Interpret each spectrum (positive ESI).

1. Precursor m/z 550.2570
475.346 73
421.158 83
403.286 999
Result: Ranked ion formulas (unconfirmed): C28H41NO8P+ (score 0.36, explains 73%). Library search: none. Elutes at 72.6 min. Energy setting: 35.

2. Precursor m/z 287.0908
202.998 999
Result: Best ion formula, uncertain: C16H15O5+. This scan alone may not settle the call. Estimated probability 0.88. Elutes at 75.5 min. Energy setting: 35.
Possible structures for C16H14O5 [M+H]+ (probability): 0.21 Oxypeucedanin, CC1(C)OC1COc1c2ccoc2cc2oc(=O)ccc12; 0.05 Pabulenol, C=C(C)C(O)COc1c2ccoc2cc2oc(=O)ccc12; 0.74 other

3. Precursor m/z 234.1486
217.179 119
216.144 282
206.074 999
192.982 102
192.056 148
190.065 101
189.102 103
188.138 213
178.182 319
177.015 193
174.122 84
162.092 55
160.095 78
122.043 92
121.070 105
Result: Best ion formula, uncertain: C14H20NO2+. Some main peaks are unassigned, so the spectrum may be mixed. Elutes at 78.9 min. Energy setting: 35.

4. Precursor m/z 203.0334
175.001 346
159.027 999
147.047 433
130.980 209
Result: Best ion formula, uncertain: C11H7O4+. Possibly formed in the source. Some main peaks are unassigned, so the spectrum may be mixed. Elutes at 75.2 min. Energy setting: 35.

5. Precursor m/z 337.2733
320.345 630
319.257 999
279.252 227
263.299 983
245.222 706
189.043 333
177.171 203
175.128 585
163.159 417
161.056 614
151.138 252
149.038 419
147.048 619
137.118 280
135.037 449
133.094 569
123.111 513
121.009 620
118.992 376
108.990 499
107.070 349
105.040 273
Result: Best ion formula, uncertain: C21H37O3+. Some main peaks are unassigned, so the spectrum may be mixed. Elutes at 78.7 min. Energy setting: 35.

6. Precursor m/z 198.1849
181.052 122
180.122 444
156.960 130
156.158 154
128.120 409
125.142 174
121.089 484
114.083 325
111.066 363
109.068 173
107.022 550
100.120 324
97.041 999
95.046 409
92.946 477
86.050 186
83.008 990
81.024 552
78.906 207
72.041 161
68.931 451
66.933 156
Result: Best ion formula, uncertain: C12H24NO+. This scan alone may not settle the call. Some main peaks are unassigned, so the spectrum may be mixed. Elutes at 73.9 min. Energy setting: 35.

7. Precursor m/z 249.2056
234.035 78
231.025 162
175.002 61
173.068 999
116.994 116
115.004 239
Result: Likely inorganic or metal-containing ion. This scan alone may not settle the call. Estimated probability 0.78. Elutes at 72.4 min. Energy setting: 35.

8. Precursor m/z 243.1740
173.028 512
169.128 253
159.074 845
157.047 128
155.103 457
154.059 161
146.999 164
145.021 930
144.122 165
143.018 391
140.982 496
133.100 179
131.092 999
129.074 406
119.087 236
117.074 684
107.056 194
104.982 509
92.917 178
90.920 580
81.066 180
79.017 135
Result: Fragments with one fitting formula: 79.017 C5H3O+. No confident formula. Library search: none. Elutes at 74.1 min. Energy setting: 35.

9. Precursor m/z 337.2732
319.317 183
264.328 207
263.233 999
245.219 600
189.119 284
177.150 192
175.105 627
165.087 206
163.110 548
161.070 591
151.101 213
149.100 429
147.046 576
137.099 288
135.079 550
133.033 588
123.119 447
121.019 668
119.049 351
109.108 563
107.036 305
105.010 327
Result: Best ion formula, uncertain: C21H37O3+. This scan alone may not settle the call. Some main peaks are unassigned, so the spectrum may be mixed. Elutes at 78.3 min. Energy setting: 35.

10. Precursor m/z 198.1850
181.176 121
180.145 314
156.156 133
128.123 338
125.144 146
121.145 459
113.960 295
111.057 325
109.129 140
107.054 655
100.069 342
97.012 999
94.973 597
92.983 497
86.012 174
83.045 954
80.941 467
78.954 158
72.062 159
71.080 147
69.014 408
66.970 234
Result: Best ion formula, uncertain: C12H24NO+. Some main peaks are unassigned, so the spectrum may be mixed. Elutes at 78.7 min. Energy setting: 35.

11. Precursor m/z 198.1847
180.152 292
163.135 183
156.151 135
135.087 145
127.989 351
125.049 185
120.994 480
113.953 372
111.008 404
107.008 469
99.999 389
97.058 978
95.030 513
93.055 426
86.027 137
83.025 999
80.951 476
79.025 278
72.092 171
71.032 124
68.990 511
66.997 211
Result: No confident formula. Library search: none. Elutes at 74.4 min. Energy setting: 35.

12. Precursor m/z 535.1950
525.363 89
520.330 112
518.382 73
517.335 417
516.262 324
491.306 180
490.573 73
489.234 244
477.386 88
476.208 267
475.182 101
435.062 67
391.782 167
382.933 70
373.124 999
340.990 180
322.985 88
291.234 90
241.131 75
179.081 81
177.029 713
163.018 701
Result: No confident formula. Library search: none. Elutes at 75.4 min. Energy setting: 35.

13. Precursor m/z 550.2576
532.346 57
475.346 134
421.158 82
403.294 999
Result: Ranked ion formulas (unconfirmed): C27H40N3O7S+ (score 0.40, explains 61%). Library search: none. Elutes at 77.3 min. Energy setting: 35.

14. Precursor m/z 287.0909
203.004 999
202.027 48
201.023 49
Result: Best ion formula, uncertain: C16H15O5+. This scan alone may not settle the call. Some main peaks are unassigned, so the spectrum may be mixed. Elutes at 77.4 min. Energy setting: 35.

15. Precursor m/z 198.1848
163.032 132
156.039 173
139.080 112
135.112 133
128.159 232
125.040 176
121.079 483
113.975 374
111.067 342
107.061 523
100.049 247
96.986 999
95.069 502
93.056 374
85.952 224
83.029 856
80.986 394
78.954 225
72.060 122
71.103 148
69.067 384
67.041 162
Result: Best ion formula, uncertain: C12H24NO+. Some main peaks are unassigned, so the spectrum may be mixed. Elutes at 77.3 min. Energy setting: 35.

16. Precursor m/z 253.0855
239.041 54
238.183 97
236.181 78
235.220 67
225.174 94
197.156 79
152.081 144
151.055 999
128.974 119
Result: Best ion formula, uncertain: C16H13O3+. This scan alone may not settle the call. Estimated probability 0.76. Elutes at 74.5 min. Energy setting: 35.
Peak formulas, by exact mass: 151.055 C12H7+

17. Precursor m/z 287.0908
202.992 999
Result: Best ion formula, uncertain: C16H15O5+. This scan alone may not settle the call. Some main peaks are unassigned, so the spectrum may be mixed. Elutes at 75.6 min. Energy setting: 35.

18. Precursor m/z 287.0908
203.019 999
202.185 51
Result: Best ion formula, uncertain: C16H15O5+. This scan alone may not settle the call. Some main peaks are unassigned, so the spectrum may be mixed. Elutes at 76.7 min. Energy setting: 35.

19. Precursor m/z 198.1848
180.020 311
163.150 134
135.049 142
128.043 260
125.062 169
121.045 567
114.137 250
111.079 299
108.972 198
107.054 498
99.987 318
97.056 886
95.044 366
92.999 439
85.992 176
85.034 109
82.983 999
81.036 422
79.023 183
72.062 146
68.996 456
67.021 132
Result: Best ion formula, uncertain: C12H24NO+. Some main peaks are unassigned, so the spectrum may be mixed. Elutes at 77.9 min. Energy setting: 35.

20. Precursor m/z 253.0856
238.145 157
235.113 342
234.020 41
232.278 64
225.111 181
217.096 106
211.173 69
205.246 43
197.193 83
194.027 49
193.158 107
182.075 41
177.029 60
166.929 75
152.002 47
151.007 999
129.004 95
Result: Best ion formula, uncertain: C16H13O3+. This scan alone may not settle the call. Some main peaks are unassigned, so the spectrum may be mixed. Elutes at 77.8 min. Energy setting: 35.

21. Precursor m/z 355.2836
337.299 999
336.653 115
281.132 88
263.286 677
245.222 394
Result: Best ion formula, uncertain: C21H39O4+. Some main peaks are unassigned, so the spectrum may be mixed. Elutes at 76.0 min. Energy setting: 35.

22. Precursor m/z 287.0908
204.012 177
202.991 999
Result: Best ion formula, uncertain: C16H15O5+. This scan alone may not settle the call. Some main peaks are unassigned, so the spectrum may be mixed. Elutes at 75.1 min. Energy setting: 35.

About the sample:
Listed for the study as a whole: Petroselinum crispum, blank sample
Acquired on: LTQ-FT (Thermo Fisher Scientific)
Run details: cultivar: Paramount; treatment: cultivation shelf grown; organism: Petroselinum crispum; tissue: root
Title: LC-MS analysis of parsley
